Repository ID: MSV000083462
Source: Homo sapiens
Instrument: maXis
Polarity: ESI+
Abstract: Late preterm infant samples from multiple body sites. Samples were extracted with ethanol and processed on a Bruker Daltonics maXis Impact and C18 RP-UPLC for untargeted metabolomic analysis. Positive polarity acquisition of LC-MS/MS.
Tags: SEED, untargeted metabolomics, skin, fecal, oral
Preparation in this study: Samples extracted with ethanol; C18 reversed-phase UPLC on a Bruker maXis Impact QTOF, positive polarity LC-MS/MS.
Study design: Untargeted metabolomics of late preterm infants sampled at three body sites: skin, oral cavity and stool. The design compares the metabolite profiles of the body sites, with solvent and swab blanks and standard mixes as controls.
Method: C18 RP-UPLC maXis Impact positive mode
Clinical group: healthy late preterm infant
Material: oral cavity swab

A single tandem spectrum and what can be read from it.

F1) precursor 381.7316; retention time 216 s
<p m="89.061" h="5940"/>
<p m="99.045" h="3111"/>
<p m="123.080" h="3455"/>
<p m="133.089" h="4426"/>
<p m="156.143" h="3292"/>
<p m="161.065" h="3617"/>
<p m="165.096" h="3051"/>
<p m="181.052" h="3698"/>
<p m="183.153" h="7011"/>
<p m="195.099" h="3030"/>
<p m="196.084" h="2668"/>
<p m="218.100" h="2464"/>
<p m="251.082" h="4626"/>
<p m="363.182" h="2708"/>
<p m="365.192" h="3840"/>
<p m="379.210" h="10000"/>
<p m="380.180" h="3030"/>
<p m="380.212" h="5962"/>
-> Low-mass fragments fit 89.061 C4H9O2+. Often a marker: 89.061 (polyethylene glycol unit); isomers are possible.
